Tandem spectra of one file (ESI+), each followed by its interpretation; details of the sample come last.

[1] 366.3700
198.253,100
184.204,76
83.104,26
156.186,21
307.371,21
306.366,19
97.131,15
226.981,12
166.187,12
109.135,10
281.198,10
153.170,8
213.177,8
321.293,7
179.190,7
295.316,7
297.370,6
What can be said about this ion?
Tentative composition C24H48NO+. A better scan would help confirm this. Some main peaks are unassigned, so the spectrum may be mixed. Retention 35.4 min.

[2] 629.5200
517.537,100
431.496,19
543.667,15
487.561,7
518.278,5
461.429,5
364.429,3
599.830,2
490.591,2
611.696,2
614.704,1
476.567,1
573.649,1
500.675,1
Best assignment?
Reads as inorganic or metal-containing ion. A better scan would help confirm this. Retention 35.6 min.

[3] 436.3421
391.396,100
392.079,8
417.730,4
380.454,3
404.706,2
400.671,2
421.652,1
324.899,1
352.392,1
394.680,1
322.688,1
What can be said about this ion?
Tentative composition C26H46NO4+. A better scan would help confirm this. Some main peaks are unassigned, so the spectrum may be mixed. Retention 35.8 min.

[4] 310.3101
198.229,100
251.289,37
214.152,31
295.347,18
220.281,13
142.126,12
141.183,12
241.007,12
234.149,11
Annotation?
Tentative composition C20H40NO+. Some main peaks are unassigned, so the spectrum may be mixed. Retention 35.6 min.

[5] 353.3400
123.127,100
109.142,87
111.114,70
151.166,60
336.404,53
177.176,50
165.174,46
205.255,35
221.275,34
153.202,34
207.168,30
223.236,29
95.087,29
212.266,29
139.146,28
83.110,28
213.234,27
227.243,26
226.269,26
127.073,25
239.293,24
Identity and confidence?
Ion formula C23H45O2+; adduct and structure open. A better scan would help confirm this. Some main peaks are unassigned, so the spectrum may be mixed. Retention 35.4 min.

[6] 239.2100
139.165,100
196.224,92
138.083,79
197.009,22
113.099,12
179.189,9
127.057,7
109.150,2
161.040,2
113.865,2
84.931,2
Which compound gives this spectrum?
Ion formula C14H27N2O+; adduct and structure open. A better scan would help confirm this. Some main peaks are unassigned, so the spectrum may be mixed. Retention 35.4 min.

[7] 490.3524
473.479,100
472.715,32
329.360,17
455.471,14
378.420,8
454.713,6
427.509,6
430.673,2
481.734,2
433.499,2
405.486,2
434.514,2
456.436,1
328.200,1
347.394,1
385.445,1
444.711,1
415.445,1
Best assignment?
Tentative composition C29H48NO5+. A better scan would help confirm this. Some main peaks are unassigned, so the spectrum may be mixed. Retention 35.4 min.

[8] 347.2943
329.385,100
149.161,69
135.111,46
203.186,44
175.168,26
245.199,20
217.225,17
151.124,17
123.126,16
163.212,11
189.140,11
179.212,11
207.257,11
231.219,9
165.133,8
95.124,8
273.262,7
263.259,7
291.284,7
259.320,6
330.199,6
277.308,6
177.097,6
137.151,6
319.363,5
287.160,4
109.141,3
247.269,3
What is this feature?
Ion formula C23H39O2+; adduct and structure open. A better scan would help confirm this. Some main peaks are unassigned, so the spectrum may be mixed. Retention 35.7 min.

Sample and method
Organism or sample type: Homo sapiens
MS platform: LTQ Orbitrap Velos
Time: 48 h
Material: primary human airway epithelial cells
Treatment: icMERS-CoV infection
Method: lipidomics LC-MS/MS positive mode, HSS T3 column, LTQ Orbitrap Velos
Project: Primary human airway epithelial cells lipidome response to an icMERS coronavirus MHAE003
